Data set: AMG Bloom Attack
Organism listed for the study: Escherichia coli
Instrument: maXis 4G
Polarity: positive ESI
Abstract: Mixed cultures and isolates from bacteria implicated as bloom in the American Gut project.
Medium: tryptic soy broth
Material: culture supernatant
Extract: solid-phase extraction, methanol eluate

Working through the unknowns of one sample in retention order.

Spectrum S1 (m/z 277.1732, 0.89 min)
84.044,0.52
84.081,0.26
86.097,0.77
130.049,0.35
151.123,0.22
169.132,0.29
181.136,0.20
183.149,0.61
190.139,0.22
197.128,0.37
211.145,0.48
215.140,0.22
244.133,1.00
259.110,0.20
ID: Best ion formula, uncertain: C15H22N3O2+. The selected precursor is its M+1 isotope peak. Estimated probability 0.59.

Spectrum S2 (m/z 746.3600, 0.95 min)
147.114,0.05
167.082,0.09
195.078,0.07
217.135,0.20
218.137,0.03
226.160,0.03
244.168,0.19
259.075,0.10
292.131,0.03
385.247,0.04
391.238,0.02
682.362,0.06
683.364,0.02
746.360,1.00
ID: Assigned ions: 244.168 C16H22NO+, 167.082 C8H11N2O2+. Likely formula C35H51N7O9S ([M+H]+, ion C35H52N7O9S+). Likely class: Polypeptides. Estimated probability 0.84.
Chance of each structure for C35H51N7O9S [M+H]+: CS(=O)CCC(NC(=O)C1CCC(=O)N1)C(=O)N1CCCC1C(=O)NC(Cc1ccccc1)C(=O)N1CCCC1C(=O)NC(CCCCN)C(=O)O (in silico) (0.20); something else (0.80)

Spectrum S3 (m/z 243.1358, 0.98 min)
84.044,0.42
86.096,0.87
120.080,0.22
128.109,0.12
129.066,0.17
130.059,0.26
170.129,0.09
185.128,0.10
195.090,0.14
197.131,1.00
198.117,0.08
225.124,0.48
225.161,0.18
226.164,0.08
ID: Fragment formulas: 225.124 C11H17N2O3+, 120.080 C8H10N+, 86.096 C5H12N+, 84.044 C4H6NO+. Likely formula C11H18N2O4 ([M+H]+, ion C11H19N2O4+). Likely class: Carboxylic acids and derivatives. Estimated probability 0.81.

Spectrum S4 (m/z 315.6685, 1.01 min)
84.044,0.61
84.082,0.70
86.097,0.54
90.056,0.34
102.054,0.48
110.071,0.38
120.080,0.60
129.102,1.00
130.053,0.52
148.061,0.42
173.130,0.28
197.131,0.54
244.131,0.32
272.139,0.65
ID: Low-mass fragments fit 102.054 C4H8NO2+, 90.056 C3H8NO2+, 86.097 C5H12N+, 84.082 C5H10N+. Commonly read as 86.097 (leucine or isoleucine immonium), 84.082 (lysine or pipecolate immonium), though other structures fit.

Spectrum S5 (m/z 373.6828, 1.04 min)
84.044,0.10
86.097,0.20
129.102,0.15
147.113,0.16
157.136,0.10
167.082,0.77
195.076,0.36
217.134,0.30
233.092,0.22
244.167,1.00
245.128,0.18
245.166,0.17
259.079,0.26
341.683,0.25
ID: Low-mass fragments fit 86.097 C5H12N+. Commonly read as 86.097 (leucine or isoleucine immonium), though other structures fit.

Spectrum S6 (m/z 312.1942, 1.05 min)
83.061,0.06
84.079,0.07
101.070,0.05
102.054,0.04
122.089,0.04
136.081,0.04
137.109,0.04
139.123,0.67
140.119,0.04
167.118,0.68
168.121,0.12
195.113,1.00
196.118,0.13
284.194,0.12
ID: Low-mass fragments fit 139.123 C8H15N2+, 84.079 C5H10N+, 83.061 C4H7N2+.

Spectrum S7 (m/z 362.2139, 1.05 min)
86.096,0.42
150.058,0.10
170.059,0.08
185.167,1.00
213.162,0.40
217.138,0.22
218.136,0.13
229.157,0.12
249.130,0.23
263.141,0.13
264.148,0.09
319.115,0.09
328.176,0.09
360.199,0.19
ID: Low-mass fragments fit 86.096 C5H12N+. Commonly read as 86.096 (leucine or isoleucine immonium), though other structures fit.

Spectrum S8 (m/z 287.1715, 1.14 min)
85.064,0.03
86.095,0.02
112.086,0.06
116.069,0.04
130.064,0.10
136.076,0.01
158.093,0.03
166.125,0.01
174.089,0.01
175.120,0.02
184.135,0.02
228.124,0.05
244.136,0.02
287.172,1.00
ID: Ranked ion formulas (unconfirmed): C12H23N4O4+, score 0.23. Low-mass fragments fit 116.069 C5H10NO2+, 86.095 C5H12N+. Commonly read as 86.095 (leucine or isoleucine immonium), though other structures fit.

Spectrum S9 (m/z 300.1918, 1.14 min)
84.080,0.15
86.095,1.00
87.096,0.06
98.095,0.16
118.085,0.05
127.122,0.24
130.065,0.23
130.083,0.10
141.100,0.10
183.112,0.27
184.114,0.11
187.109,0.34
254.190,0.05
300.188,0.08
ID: Fragment formulas: 187.109 C8H15N2O3+, 183.112 C9H15N2O2+, 127.122 C7H15N2+, 86.095 C5H12N+. Best ion formula, uncertain: C14H26N3O4+. Estimated probability 0.64.

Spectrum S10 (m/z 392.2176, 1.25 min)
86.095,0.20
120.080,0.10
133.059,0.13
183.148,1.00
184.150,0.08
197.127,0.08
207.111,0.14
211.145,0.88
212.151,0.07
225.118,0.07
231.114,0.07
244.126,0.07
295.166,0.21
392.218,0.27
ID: [M+H]+ of C20H29N3O5; a weak lead is Pro-Leu-Tyr, CC(C)CC(NC(=O)C1CCCN1)C(=O)NC(Cc1ccc(O)cc1)C(=O)O or something close to it. Estimated probability 0.51.
Chance of each structure for C20H29N3O5 [M+H]+: Pro-Leu-Tyr, CC(C)CC(NC(=O)C1CCCN1)C(=O)NC(Cc1ccc(O)cc1)C(=O)O (0.13); Pro-Ile-Tyr, CCC(C)C(NC(=O)C1CCCN1)C(=O)NC(Cc1ccc(O)cc1)C(=O)O (0.07); something else (0.80)

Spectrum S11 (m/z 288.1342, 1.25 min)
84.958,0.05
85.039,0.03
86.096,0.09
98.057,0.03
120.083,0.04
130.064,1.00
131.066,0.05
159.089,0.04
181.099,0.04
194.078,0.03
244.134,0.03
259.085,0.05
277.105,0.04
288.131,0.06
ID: Ranked ion formulas (unconfirmed): C15H18N3O3+, score 0.72. Top candidate: [M+H]+ of C15H17N3O3. Low-mass fragments fit 86.096 C5H12N+.

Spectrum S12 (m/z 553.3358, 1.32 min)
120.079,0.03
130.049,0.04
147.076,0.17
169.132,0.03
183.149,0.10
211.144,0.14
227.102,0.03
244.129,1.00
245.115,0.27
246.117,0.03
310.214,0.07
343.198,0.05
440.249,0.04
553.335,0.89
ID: Main product ions: 244.129 C10H18N3O4+, 211.144 C11H19N2O2+, 183.149 C10H19N2O+, 147.076 C5H11N2O3+. [M+H]+ of C26H44N6O7; a weak lead is CC(C)CC(N)C(=O)N1CCCC1C(=O)NC(C(=O)N1CCCC1C(=O)NC(CCC(N)=O)C(=O)O)C(C)C or something close to it. Estimated probability 0.58.
Chance of each structure for C26H44N6O7 [M+H]+: CC(C)CC(N)C(=O)N1CCCC1C(=O)NC(C(=O)N1CCCC1C(=O)NC(CCC(N)=O)C(=O)O)C(C)C (0.58); CCC(C)C(N)C(=O)N1CCCC1C(=O)NC(C(=O)N1CCCC1C(=O)NC(CCC(N)=O)C(=O)O)C(C)C (in silico) (0.05); something else (0.37)

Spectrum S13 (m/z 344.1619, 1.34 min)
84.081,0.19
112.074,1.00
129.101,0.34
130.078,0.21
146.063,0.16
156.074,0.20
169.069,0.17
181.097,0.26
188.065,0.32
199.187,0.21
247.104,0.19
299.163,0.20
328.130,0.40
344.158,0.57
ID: Best ion formula, uncertain: C16H23N3NaO4+. This ion alone may not settle the call. Estimated probability 0.64.

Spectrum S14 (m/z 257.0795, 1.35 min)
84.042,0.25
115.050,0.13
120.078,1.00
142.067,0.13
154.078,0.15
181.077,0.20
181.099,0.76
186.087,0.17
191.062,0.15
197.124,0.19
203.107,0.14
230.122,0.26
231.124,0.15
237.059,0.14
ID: No annotation.

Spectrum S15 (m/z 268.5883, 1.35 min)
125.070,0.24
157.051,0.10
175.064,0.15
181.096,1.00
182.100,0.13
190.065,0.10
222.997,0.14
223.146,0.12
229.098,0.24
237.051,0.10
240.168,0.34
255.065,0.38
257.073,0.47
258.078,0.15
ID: Not annotated.
